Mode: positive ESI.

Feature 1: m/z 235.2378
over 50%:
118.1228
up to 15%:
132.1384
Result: Tentative composition C12H31N2O2+. tR 4667 s.

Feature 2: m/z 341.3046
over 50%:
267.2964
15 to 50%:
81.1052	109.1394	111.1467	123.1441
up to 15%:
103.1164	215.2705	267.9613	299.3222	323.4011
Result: Composition C21H41O3+; not identified further. This scan alone may not settle the call. Some main peaks are unassigned, so the spectrum may be mixed. tR 3786 s.

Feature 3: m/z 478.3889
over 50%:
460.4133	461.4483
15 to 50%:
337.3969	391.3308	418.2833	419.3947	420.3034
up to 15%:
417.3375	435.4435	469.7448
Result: Tentative composition C29H52NO4+. Some main peaks are unassigned, so the spectrum may be mixed. tR 4662 s.

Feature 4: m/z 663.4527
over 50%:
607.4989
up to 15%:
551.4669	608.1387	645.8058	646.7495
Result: Composition C42H64O4P+; not identified further. This scan alone may not settle the call. Some main peaks are unassigned, so the spectrum may be mixed. tR 3955 s.

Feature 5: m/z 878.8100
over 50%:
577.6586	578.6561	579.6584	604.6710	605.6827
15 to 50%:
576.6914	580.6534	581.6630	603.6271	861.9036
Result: Tentative composition C55H106NO6+. What was isolated is the M+2 isotope of that ion. tR 4301 s.

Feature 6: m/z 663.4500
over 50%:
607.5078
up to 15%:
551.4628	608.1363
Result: Composition C42H64O4P+; not identified further. This scan alone may not settle the call. Some main peaks are unassigned, so the spectrum may be mixed. tR 4633 s.

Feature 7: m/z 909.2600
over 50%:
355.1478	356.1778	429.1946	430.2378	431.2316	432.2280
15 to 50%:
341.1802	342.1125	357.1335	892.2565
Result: Likely siloxane background ion. This scan alone may not settle the call. tR 3979 s.

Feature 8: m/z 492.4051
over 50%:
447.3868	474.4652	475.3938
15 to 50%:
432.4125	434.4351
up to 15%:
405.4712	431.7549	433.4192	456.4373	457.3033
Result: Tentative composition C30H54NO4+. This scan alone may not settle the call. tR 4524 s.

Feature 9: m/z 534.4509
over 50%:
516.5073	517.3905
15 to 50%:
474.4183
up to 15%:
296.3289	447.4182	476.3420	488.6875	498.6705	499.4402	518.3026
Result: Tentative composition C33H60NO4+. This scan alone may not settle the call. tR 4474 s.

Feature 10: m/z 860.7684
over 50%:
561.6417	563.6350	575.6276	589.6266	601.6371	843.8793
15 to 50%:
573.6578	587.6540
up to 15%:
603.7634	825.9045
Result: Tentative composition C54H102NO6+. tR 4212 s.

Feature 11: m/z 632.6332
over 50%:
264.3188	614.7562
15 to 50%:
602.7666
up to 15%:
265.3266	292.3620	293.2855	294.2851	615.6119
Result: Composition C42H82NO2+; not identified further. This scan alone may not settle the call. Some main peaks are unassigned, so the spectrum may be mixed. tR 3922 s.

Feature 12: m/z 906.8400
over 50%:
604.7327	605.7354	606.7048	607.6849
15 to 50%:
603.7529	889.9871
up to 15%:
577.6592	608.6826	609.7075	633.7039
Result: Tentative composition C57H112NO6+. This scan alone may not settle the call. tR 4350 s.

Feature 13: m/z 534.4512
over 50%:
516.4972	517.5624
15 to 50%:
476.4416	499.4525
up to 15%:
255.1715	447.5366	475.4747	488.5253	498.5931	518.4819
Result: Tentative composition C33H60NO4+. This scan alone may not settle the call. tR 4538 s.

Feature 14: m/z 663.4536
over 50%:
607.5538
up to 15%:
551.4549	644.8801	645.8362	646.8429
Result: Composition C42H64O4P+; not identified further. This scan alone may not settle the call. Some main peaks are unassigned, so the spectrum may be mixed. tR 4146 s.

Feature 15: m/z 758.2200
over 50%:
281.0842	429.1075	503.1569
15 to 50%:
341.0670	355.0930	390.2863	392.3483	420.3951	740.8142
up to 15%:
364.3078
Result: Likely siloxane background ion. This scan alone may not settle the call. tR 3802 s.

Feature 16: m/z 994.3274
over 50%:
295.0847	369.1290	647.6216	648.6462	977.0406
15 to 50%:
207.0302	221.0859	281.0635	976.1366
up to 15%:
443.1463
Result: Likely siloxane background ion. This scan alone may not settle the call. tR 4091 s.

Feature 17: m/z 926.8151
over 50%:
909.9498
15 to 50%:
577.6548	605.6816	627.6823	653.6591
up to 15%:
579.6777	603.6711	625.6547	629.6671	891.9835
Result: Composition C59H108NO6+; not identified further. Class: Glycerolipids. This scan alone may not settle the call. tR 4273 s.

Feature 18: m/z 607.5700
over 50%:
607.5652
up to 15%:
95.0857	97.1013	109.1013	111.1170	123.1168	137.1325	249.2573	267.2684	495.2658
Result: Composition C39H75O4+; not identified further. Class: Glycerolipids. tR 4664 s.

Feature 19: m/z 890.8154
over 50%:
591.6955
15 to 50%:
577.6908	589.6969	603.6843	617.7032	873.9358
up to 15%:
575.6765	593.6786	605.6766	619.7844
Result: Composition C56H108NO6+; not identified further. This scan alone may not settle the call. tR 4304 s.

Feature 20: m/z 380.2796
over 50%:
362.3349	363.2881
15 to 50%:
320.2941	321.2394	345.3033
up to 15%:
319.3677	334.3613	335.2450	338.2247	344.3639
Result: Tentative composition C22H38NO4+. Some main peaks are unassigned, so the spectrum may be mixed. tR 4564 s.

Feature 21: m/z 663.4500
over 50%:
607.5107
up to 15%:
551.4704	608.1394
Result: Composition C42H64O4P+; not identified further. This scan alone may not settle the call. Some main peaks are unassigned, so the spectrum may be mixed. tR 4565 s.

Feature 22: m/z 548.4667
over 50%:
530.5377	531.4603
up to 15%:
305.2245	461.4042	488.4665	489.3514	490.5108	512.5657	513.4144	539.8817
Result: Tentative composition C34H62NO4+. tR 4512 s.

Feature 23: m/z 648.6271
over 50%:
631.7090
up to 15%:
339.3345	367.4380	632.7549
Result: Composition C42H82NO3+; not identified further. This scan alone may not settle the call. Some main peaks are unassigned, so the spectrum may be mixed. tR 3816 s.

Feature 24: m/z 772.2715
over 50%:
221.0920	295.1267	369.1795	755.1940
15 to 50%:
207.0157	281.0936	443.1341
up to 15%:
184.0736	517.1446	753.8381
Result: Likely siloxane background ion. This scan alone may not settle the call. tR 3912 s.

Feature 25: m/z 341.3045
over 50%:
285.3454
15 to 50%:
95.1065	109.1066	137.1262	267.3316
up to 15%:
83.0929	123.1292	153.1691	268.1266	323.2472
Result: Tentative composition C21H41O3+. This scan alone may not settle the call. tR 3912 s.

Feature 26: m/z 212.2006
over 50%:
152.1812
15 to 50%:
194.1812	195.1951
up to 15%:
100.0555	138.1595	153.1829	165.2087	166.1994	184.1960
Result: Tentative composition C13H26NO+. Some main peaks are unassigned, so the spectrum may be mixed. tR 4593 s.

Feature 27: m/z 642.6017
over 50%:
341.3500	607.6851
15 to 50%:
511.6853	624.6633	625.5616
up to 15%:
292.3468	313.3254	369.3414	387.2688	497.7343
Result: Tentative composition C39H80NO5+. Some main peaks are unassigned, so the spectrum may be mixed. tR 3905 s.

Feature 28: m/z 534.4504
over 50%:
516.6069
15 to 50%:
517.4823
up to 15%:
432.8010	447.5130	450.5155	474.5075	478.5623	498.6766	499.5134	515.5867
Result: Tentative composition C33H60NO4+. This scan alone may not settle the call. tR 4018 s.

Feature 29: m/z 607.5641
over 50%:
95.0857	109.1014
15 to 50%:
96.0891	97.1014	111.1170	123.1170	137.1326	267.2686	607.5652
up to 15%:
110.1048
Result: Peaks explained: 267.2686 C18H35O+, 123.1170 C9H15+, 111.1170 C8H15+, 109.1014 C8H13+, 97.1014 C7H13+, 95.0857 C7H11+. Composition C39H75O4+; not identified further. Class: Glycerolipids. tR 3908 s.

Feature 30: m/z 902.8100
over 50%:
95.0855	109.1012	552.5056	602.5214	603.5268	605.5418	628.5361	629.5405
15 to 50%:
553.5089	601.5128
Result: Fragments: 109.1012 C8H13+, 95.0855 C7H11+. Tentative composition C57H108NO6+. Class: Glycerolipids. tR 4267 s.

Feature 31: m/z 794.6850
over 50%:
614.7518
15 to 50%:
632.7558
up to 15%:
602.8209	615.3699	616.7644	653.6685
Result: Composition C48H92NO7+; not identified further. This scan alone may not settle the call. Some main peaks are unassigned, so the spectrum may be mixed. tR 3799 s.

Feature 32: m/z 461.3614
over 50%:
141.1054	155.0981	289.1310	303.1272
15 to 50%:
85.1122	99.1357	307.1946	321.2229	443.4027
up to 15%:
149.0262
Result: Composition C29H49O4+; not identified further. This scan alone may not settle the call. Some main peaks are unassigned, so the spectrum may be mixed. tR 4116 s.

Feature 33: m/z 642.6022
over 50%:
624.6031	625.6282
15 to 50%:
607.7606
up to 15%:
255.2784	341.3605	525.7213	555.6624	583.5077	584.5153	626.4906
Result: Tentative composition C39H80NO5+. tR 4649 s.

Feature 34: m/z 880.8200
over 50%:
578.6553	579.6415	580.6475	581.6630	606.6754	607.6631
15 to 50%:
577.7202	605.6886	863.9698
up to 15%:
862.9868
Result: Tentative composition C55H108NO6+. What was isolated is the M+2 isotope of that ion. tR 4341 s.

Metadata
Sample origin: Mus musculus; MERS coronavirus
MS platform: LTQ Orbitrap Velos
Preparation in this study: MPLEx chloroform/methanol extraction of lung homogenate; lipid (organic) phase analysed by LC-MS/MS on an LTQ Orbitrap Velos, positive mode, HSS T3 column.
Study design: Lipidomics of lungs from hDPP4 transgenic mice infected with mouse-adapted icMERS-CoV at two doses, compared with mock-infected controls, sampled on days 2, 4 and 7. The study is part of a multi-omics compendium of host responses to viral infection.
This injection: strain: C57BL/6J-hDPP4; time: day 2; material: lung; dose: 5x10^4 pfu; method: lipidomics LC-MS/MS positive mode, LTQ Orbitrap Velos, HSS T3; treatment: icMERS-CoV MA1 infection, 5x10^4 pfu
Study: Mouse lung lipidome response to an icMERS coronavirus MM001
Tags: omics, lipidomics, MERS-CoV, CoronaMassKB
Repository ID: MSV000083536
